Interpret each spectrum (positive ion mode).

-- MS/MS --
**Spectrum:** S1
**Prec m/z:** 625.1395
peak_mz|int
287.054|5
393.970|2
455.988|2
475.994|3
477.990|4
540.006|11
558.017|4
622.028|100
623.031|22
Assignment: Best ion formula, uncertain: C27H29O17+. This scan alone may not settle the call. Some main peaks are unassigned, so the spectrum may be mixed. RT = 3.6 min

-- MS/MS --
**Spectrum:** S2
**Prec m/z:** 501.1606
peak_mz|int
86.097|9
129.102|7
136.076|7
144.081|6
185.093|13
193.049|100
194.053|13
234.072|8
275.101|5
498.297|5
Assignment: Tentatively COc1cc2ccc(=O)oc2cc1OC1OC(COC2OC(C)C(O)C(O)C2O)C(O)C(O)C1O or a related isomer (C22H28O13, [M+H]+). Another ion of the same compound would help confirm this. (p = 0.62). RT = 3.1 min.
Peak assignments: m/z 193.049 C10H9O4+

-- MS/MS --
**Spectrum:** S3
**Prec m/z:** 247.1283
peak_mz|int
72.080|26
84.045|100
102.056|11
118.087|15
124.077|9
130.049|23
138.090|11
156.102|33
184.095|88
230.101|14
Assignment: [M+H]+ of C10H18N2O5; best candidate, uncertain: gamma-glutamylvaline, CC(C)C(NC(=O)CCC(N)C(=O)O)C(=O)O. Likely class: Carboxylic acids and derivatives. (p = 0.55). RT = 0.4 min.
Candidates for C10H18N2O5 [M+H]+, with the chance of each: 0.55 gamma-glutamylvaline, CC(C)C(NC(=O)CCC(N)C(=O)O)C(=O)O | 0.04 2-amino-5-[[(1S)-1-carboxybutyl]amino]-5-oxopentanoic acid, CCCC(NC(=O)CCC(N)C(=O)O)C(=O)O | 0.03 H-glu-val-oh, CC(C)C(NC(=O)C(N)CCC(=O)O)C(=O)O | 0.38 other
Peak assignments: m/z 72.080 C4H10N+ | m/z 84.045 C4H6NO+ | m/z 102.056 C4H8NO2+ | m/z 118.087 C5H12NO2+ | m/z 130.049 C5H8NO3+ | m/z 138.090 C8H12NO+ | m/z 156.102 C8H14NO2+ (C2H5NO3 lost) | m/z 230.101 C10H16NO5+ (NH3 lost)

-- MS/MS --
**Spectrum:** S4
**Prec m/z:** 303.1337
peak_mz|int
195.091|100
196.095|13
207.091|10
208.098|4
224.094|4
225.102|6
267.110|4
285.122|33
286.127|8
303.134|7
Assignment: [M+H]+ of C16H18N2O4; best candidate, uncertain: Aspergillspin B, OCC(O)C(O)CC(O)c1nccc2c1[nH]c1ccccc12. Likely class: Harmala alkaloids. (p = 0.63). RT = 2.4 min.
Candidates for C16H18N2O4 [M+H]+, with the chance of each: 0.63 Aspergillspin B, OCC(O)C(O)CC(O)c1nccc2c1[nH]c1ccccc12 | 0.37 other
Peak assignments: m/z 195.091 C13H11N2+ | m/z 207.091 C14H11N2+ (C2H8O4 lost) | m/z 225.102 C14H13N2O+ (C2H6O3 lost) | m/z 285.122 C16H17N2O3+ (H2O lost) | m/z 303.134 C16H19N2O4+ precursor

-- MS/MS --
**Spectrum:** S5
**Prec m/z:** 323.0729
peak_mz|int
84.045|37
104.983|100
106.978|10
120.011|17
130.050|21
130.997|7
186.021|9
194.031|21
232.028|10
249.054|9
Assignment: Likely gamma-glutamyl-S-allylmercaptocysteine, C=CCSSCC(NC(=O)CCC(N)C(=O)O)C(=O)O (C11H18N2O5S2, [M+H]+). Likely class: Carboxylic acids and derivatives. (p = 0.75). RT = 3.2 min.
Candidates for C11H18N2O5S2 [M+H]+, with the chance of each: 0.75 gamma-glutamyl-S-allylmercaptocysteine, C=CCSSCC(NC(=O)CCC(N)C(=O)O)C(=O)O | 0.25 other
Peak assignments: m/z 84.045 C4H6NO+ | m/z 104.983 C3H5S2+ | m/z 120.011 C3H6NO2S+ | m/z 130.050 C5H8NO3+ (piece *C(=O)CCC(N)C(=O)O) | m/z 186.021 C7H8NO3S+ | m/z 194.031 C6H12NO2S2+ (piece *NC(CSSCC=C)C(=O)O) | m/z 232.028 C8H10NO5S+ (C3H9NS lost) | m/z 249.054 C8H13N2O5S+ (piece *SCC(NC(=O)CCC(N)C(=O)O)C(=O)O)

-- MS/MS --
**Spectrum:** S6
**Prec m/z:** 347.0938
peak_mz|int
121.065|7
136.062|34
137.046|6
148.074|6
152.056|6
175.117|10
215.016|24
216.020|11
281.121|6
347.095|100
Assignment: Small ions: 136.062 C5H6N5+, 121.065 C8H9O+. Commonly read as 136.062 (protonated adenine), though other structures fit. RT = 0.3 min

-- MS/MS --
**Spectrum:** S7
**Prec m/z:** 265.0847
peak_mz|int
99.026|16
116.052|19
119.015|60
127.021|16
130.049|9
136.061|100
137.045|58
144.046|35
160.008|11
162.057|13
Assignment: [M+H]+ of C9H16N2O5S; best candidate, uncertain: Glutamyl-S-methylcysteine, CSCC(NC(=O)CCC(N)C(=O)O)C(=O)O. This scan alone may not settle the call. (p = 0.52). RT = 0.4 min.
Candidates for C9H16N2O5S [M+H]+, with the chance of each: 0.52 Glutamyl-S-methylcysteine, CSCC(NC(=O)CCC(N)C(=O)O)C(=O)O | 0.48 other
Peak assignments: m/z 99.026 C5H7S+ | m/z 116.052 C5H10NS+ | m/z 119.015 C4H7O2S+ | m/z 127.021 C6H7OS+ | m/z 130.049 C5H8NO3+ | m/z 136.061 C4H10NO4+ | m/z 137.045 C4H9O5+ | m/z 162.057 C6H12NO2S+

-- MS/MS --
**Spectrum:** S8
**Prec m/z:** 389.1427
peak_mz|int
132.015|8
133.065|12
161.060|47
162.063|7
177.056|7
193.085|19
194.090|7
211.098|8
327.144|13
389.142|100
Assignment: Ion C15H26NaO10+, likely [M+Na]+ of C15H26O10; structure open. This scan alone may not settle the call. (p = 0.90). RT = 2.6 min.
Candidates for C15H26O10 [M+Na]+, with the chance of each: 0.34 CC(C)OC1OC(COC(=O)CC(C)(O)CC(=O)O)C(O)C(O)C1O | 0.09 CC(C)OC1OC(CO)C(OC(=O)CC(C)(O)CC(=O)O)C(O)C1O | 0.57 other
Peak assignments: m/z 133.065 C9H9O+ | m/z 161.060 C10H9O2+ | m/z 389.142 C15H26NaO10+ precursor

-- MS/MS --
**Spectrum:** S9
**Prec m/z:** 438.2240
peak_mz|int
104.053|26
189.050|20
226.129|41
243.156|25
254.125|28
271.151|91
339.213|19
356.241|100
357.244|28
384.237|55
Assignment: Not annotated. RT = 3.4 min

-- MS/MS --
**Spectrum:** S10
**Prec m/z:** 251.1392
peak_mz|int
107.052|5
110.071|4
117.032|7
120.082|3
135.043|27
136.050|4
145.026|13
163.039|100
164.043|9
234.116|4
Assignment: Tentatively Caffeoyl putrescin, NCCCCNC(=O)C=Cc1ccc(O)c(O)c1 or a related isomer (C13H18N2O3, [M+H]+). This scan alone may not settle the call. (p = 0.61). RT = 0.7 min.
Candidates for C13H18N2O3 [M+H]+, with the chance of each: 0.43 Caffeoyl putrescin, NCCCCNC(=O)C=Cc1ccc(O)c(O)c1 | 0.57 other
Peak assignments: m/z 163.039 C9H7O3+ (C4H12N2 lost)

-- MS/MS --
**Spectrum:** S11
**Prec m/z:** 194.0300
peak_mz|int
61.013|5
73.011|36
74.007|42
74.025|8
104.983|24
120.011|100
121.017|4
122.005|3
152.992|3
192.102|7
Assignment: Best ion formula, uncertain: C6H12NO2S2+. This spectrum alone may not be enough to confirm it. (p = 0.84). RT = 0.7 min.
Candidates for C6H11NO2S2 [M+H]+, with the chance of each: 0.38 s-allylmercaptocysteine, C=CCSSCC(N)C(=O)O | 0.03 C=C(C)SSCC(N)C(=O)O (in silico) | 0.59 other
Peak assignments: m/z 73.011 C3H5S+ | m/z 104.983 C3H5S2+ (C3H7NO2 lost) | m/z 120.011 C3H6NO2S+ (C3H6S lost)

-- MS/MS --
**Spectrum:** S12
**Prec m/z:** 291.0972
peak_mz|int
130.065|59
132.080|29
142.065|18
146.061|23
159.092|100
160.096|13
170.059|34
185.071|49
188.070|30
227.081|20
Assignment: [M+H]+ of C14H14N2O5; best candidate, uncertain: Malonyltryptophan, O=C(O)CC(=O)NC(Cc1c[nH]c2ccccc12)C(=O)O. Likely class: Carboxylic acids and derivatives. (p = 0.66). RT = 3.6 min.
Candidates for C14H14N2O5 [M+H]+, with the chance of each: 0.66 Malonyltryptophan, O=C(O)CC(=O)NC(Cc1c[nH]c2ccccc12)C(=O)O | 0.34 other
Peak assignments: m/z 130.065 C9H8N+ | m/z 132.080 C9H10N+ | m/z 142.065 C10H8N+ | m/z 146.061 C9H8NO+ | m/z 159.092 C10H11N2+ | m/z 170.059 C11H8NO+ | m/z 185.071 C11H9N2O+ | m/z 188.070 C11H10NO2+ | m/z 227.081 C13H11N2O2+ (CH2O2 + H2O lost)

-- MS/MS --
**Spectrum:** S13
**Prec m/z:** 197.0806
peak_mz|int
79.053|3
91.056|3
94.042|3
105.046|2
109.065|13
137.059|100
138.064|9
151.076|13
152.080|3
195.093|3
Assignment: Ion C10H13O4+, likely [M+H]+ of C10H12O4; structure open. This scan alone may not settle the call. (p = 0.88). RT = 3.4 min.
Peak assignments: m/z 109.065 C7H9O+ (C3H4O3 lost) | m/z 137.059 C8H9O2+ (C2H4O2 lost)

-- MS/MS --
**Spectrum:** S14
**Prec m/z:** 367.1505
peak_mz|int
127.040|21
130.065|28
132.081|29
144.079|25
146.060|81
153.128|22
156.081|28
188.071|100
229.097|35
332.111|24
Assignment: [M+H]+ of C17H22N2O7; best candidate, uncertain: 1-beta-D-Glucopyranosyl-L-tryptophan, NC(Cc1cn(C2OC(CO)C(O)C(O)C2O)c2ccccc12)C(=O)O. Likely class: Nucleoside and nucleotide analogues. (p = 0.69). RT = 0.9 min.
Candidates for C17H22N2O7 [M+H]+, with the chance of each: 0.69 1-beta-D-Glucopyranosyl-L-tryptophan, NC(Cc1cn(C2OC(CO)C(O)C(O)C2O)c2ccccc12)C(=O)O | 0.09 Tryptophan 2-C-mannoside, NC(Cc1c(C2OC(CO)C(O)C(O)C2O)[nH]c2ccccc12)C(=O)O | 0.22 other
Peak assignments: m/z 127.040 C6H7O3+ | m/z 130.065 C9H8N+ | m/z 132.081 C9H10N+ | m/z 146.060 C9H8NO+ | m/z 153.128 C10H17O+ | m/z 156.081 C11H10N+ | m/z 188.071 C11H10NO2+ | m/z 229.097 C13H13N2O2+

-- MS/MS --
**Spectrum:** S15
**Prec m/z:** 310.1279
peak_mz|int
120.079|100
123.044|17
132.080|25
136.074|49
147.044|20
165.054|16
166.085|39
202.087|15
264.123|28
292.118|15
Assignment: Composition C15H20NO6+; not identified further. (p = 0.99). RT = 0.6 min.
Peak assignments: m/z 123.044 C7H7O2+ | m/z 147.044 C9H7O2+ | m/z 165.054 C9H9O3+ | m/z 166.085 C9H12NO2+ | m/z 202.087 C12H12NO2+ | m/z 264.123 C14H18NO4+ (CH2O2 lost) | m/z 292.118 C15H18NO5+ (H2O lost)

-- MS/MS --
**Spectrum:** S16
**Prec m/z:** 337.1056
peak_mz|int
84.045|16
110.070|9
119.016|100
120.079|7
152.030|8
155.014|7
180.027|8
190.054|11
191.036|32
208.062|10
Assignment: Tentatively Glutamyl-S-(C4H7O2)-Cysteine, CC(CSCC(NC(=O)CCC(N)C(=O)O)C(=O)O)C(=O)O or a related isomer (C12H20N2O7S, [M+H]+). (p = 0.59). RT = 0.6 min.
Candidates for C12H20N2O7S [M+H]+, with the chance of each: 0.21 Glutamyl-S-(C4H7O2)-Cysteine, CC(CSCC(NC(=O)CCC(N)C(=O)O)C(=O)O)C(=O)O | 0.79 other
Peak assignments: m/z 84.045 C4H6NO+ | m/z 119.016 C4H7O2S+ | m/z 191.036 C7H11O4S+

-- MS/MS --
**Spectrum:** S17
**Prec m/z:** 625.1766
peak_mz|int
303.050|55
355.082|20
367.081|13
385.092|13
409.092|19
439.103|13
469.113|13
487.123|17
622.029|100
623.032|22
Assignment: Composition C28H33O16+; not identified further. Some main peaks are unassigned, so the spectrum may be mixed. RT = 3.5 min

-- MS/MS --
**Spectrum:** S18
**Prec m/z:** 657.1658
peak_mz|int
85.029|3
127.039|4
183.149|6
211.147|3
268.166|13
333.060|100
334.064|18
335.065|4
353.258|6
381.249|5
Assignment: Ion C28H33O18+, likely [M+H]+ of C28H32O18; structure open. (p = 0.87). RT = 3.6 min.
Peak assignments: m/z 333.060 C16H13O8+

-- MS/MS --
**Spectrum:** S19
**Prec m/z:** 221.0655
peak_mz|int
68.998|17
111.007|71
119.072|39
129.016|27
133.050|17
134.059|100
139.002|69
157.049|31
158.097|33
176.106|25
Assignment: Ion C8H13O7+, likely [M+H]+ of C8H12O7; structure open. Some main peaks are unassigned, so the spectrum may be mixed. RT = 0.7 min

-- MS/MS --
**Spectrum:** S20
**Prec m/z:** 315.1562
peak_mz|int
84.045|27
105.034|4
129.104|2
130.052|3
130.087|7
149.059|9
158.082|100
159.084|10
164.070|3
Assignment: Best ion formula, uncertain: C14H23N2O6+. (p = 0.80). RT = 1.1 min.
Peak assignments: m/z 105.034 C7H5O+ | m/z 130.087 C6H12NO2+ | m/z 149.059 C9H9O2+ | m/z 158.082 C7H12NO3+

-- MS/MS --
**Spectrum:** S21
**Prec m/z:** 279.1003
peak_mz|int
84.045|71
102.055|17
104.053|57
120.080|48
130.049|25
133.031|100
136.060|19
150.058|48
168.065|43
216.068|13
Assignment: Likely gamma-Glutamylmethionine, CSCCC(NC(=O)CCC(N)C(=O)O)C(=O)O (C10H18N2O5S, [M+H]+). Likely class: Carboxylic acids and derivatives. (p = 0.76). RT = 0.5 min.
Candidates for C10H18N2O5S [M+H]+, with the chance of each: 0.76 gamma-Glutamylmethionine, CSCCC(NC(=O)CCC(N)C(=O)O)C(=O)O | 0.24 other
Peak assignments: m/z 84.045 C4H6NO+ | m/z 102.055 C4H8NO2+ (piece *CCC(N)C(=O)O) | m/z 104.053 C4H10NS+ | m/z 120.080 C8H10N+ | m/z 130.049 C5H8NO3+ (piece *C(=O)CCC(N)C(=O)O) | m/z 133.031 C5H9O2S+ (piece *C(CCSC)C(=O)O) | m/z 136.060 C4H10NO4+ | m/z 150.058 C5H12NO2S+ (piece *NC(CCSC)C(=O)O) | m/z 168.065 C8H10NO3+ | m/z 216.068 C9H14NO3S+ (CH5NO2 lost)

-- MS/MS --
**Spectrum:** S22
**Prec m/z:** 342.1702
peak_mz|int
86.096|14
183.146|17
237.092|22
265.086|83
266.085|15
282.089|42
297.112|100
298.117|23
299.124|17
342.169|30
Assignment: Ion C20H24NO4+, likely [M]+ of C20H24NO4; structure open. This scan alone may not settle the call. (p = 0.85). RT = 3.3 min.
Candidates, with the chance of each: 0.15 Magnoflorine, COc1cc2c3c(c1[O-])-c1c(ccc(OC)c1O)CC3[N+](C)(C)CC2 as [M+H]+ | 0.04 COc1cc2c(cc1O)CC1c3c(cc(O)c(OC)c3-2)CC[N+]1(C)C as [M]+ | 0.03 CCN1CCc2cc(OC)c(O)c3c2C1Cc1cc(O)c(OC)cc1-3 as [M+H]+ | 0.03 CCN1CCc2cc(O)c(OC)c3c2C1Cc1cc(O)c(OC)cc1-3 as [M+H]+ | 0.03 COc1cc2c(cc1O)-c1c(O)c(OC)cc3c1C(C2)[N+](C)(C)CC3 as [M]+ (in silico) | 0.72 other
Peak assignments: m/z 86.096 C5H12N+ | m/z 265.086 C17H13O3+ (C3H11NO lost) | m/z 282.089 C17H14O4+• | m/z 297.112 C18H17O4+ (C2H7N lost) | m/z 342.169 C20H24NO4+ precursor

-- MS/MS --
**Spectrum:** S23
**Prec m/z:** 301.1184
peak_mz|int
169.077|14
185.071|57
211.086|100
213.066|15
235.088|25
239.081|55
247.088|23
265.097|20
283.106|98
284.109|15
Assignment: [M+H]+ of C16H16N2O4; best candidate, uncertain: 3,4,5-trihydroxy-1-(9H-pyrido[3,4-b]indol-1-yl)pentan-1-one, O=C(CC(O)C(O)CO)c1nccc2c1[nH]c1ccccc12. RT = 3.1 min

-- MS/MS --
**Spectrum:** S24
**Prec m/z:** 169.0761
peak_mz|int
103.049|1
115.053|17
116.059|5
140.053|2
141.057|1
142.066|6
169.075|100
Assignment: Composition C11H9N2+; not identified further. This scan alone may not settle the call. RT = 3.0 min

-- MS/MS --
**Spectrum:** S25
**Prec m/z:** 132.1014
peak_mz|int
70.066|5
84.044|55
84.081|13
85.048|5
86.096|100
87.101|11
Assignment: Tentatively Leucine, CC(C)CC(N)C(=O)O or a related isomer (C6H13NO2, [M+H]+). Likely class: Carboxylic acids and derivatives. (p = 0.62). RT = 0.4 min.
Candidates for C6H13NO2 [M+H]+, with the chance of each: 0.62 Leucine, CC(C)CC(N)C(=O)O | 0.05 Isoleucine, CCC(C)C(N)C(=O)O | 0.33 other
Peak assignments: m/z 84.044 C4H6NO+ (C2H8O lost) | m/z 84.081 C5H10N+ (CH4O2 lost) | m/z 86.096 C5H12N+ (CH2O2 lost)

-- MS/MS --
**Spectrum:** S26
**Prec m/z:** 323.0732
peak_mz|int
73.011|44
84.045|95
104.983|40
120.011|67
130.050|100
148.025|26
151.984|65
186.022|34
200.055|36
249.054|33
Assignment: [M+H]+ of C11H18N2O5S2; best candidate, uncertain: gamma-glutamyl-S-allylmercaptocysteine, C=CCSSCC(NC(=O)CCC(N)C(=O)O)C(=O)O. Likely class: Carboxylic acids and derivatives. (p = 0.68). RT = 2.5 min.
Candidates for C11H18N2O5S2 [M+H]+, with the chance of each: 0.68 gamma-glutamyl-S-allylmercaptocysteine, C=CCSSCC(NC(=O)CCC(N)C(=O)O)C(=O)O | 0.32 other
Peak assignments: m/z 73.011 C3H5S+ | m/z 84.045 C4H6NO+ | m/z 104.983 C3H5S2+ | m/z 120.011 C3H6NO2S+ | m/z 130.050 C5H8NO3+ | m/z 148.025 C5H10NS2+ | m/z 186.022 C7H8NO3S+ | m/z 249.054 C8H13N2O5S+ (C3H6S lost)

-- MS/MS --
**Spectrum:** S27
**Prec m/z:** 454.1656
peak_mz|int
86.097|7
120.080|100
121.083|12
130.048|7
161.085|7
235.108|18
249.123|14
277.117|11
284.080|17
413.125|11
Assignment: Ion C20H28N3O7S+, likely [M+H]+ of C20H27N3O7S; structure open. Likely class: Carboxylic acids and derivatives. (p = 0.80). RT = 2.9 min.
Candidates for C20H27N3O7S [M+H]+, with the chance of each: 0.16 C=CC[S+]([O-])CC(NC(=O)C(Cc1ccccc1)NC(=O)CCC(N)C(=O)O)C(=O)O (in silico) | 0.84 other
Peak assignments: m/z 86.097 C5H12N+ | m/z 120.080 C8H10N+ | m/z 235.108 C12H15N2O3+ | m/z 249.123 C13H17N2O3+ | m/z 277.117 C14H17N2O4+ | m/z 284.080 C9H18NO7S+ | m/z 413.125 C17H23N3O7S+•

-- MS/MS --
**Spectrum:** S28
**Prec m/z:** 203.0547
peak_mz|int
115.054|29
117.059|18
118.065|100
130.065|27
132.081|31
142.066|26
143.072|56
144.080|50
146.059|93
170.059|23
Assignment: Composition C8H11O6+; not identified further. This scan alone may not settle the call. Some main peaks are unassigned, so the spectrum may be mixed. RT = 0.8 min

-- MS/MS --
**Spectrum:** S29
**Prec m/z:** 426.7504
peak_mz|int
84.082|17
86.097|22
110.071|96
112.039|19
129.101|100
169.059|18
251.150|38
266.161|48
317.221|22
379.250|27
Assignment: Small ions: 112.039 C5H6NO2+, 110.071 C5H8N3+. Commonly read as 110.071 (histidine immonium), though other structures fit. RT = 3.5 min

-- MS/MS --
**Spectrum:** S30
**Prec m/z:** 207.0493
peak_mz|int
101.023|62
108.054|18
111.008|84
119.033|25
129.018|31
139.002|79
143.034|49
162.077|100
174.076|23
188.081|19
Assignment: Composition C7H11O7+; not identified further. Likely class: Carboxylic acids and derivatives. (p = 0.98). RT = 0.4 min.
Peak assignments: m/z 101.023 C4H5O3+ | m/z 111.008 C5H3O3+ (C2H8O4 lost) | m/z 119.033 C4H7O4+ (C3H4O3 lost) | m/z 129.018 C5H5O4+ (C2H6O3 lost) | m/z 143.034 C6H7O4+ (CH2O2 + H2O lost)

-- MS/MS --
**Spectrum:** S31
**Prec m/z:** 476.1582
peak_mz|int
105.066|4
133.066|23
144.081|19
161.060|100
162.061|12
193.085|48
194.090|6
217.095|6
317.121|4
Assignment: Best ion formula, uncertain: C20H30NO10S+. (p = 0.69). RT = 1.6 min.
Peak assignments: m/z 133.066 C9H9O+ | m/z 161.060 C10H9O2+ | m/z 193.085 C11H13O3+ | m/z 317.121 C18H21O3S+

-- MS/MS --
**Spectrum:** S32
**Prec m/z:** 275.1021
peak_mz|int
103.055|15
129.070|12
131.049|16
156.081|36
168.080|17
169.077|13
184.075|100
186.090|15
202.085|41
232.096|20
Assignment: Precursor loses HNCO to 232.096. Small ions: 156.081 C11H10N+, 129.070 C10H9+. RT = 1.5 min

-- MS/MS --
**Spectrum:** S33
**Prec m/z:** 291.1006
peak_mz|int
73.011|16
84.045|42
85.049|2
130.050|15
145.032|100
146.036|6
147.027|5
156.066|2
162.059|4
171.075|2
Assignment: [M+H]+ of C11H18N2O5S; best candidate, uncertain: CC=CSCC(NC(=O)CCC(N)C(=O)O)C(=O)O. Likely class: Carboxylic acids and derivatives. (p = 0.63). RT = 0.7 min.
Candidates for C11H18N2O5S [M+H]+, with the chance of each: 0.63 CC=CSCC(NC(=O)CCC(N)C(=O)O)C(=O)O | 0.37 other
Peak assignments: m/z 73.011 C3H5S+ | m/z 84.045 C4H6NO+ | m/z 130.050 C5H8NO3+ | m/z 145.032 C6H9O2S+

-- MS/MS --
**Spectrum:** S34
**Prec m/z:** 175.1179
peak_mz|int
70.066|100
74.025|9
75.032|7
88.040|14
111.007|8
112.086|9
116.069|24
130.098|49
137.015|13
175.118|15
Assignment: Small ions: 88.040 C3H6NO2+. RT = 0.3 min

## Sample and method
Source given for the study: food metagenome
Mass spectrometer: maXis
This injection: material: Salsa_NFS; food category: food_source_plant; setting: solid material, frozen; extract: ethanol-water (19:1); method: C18 reverse phase UHPLC, ESI positive, Bruker maXis impact HD
Data set: GFOP - Food - Beverage - Data set 1
Accession: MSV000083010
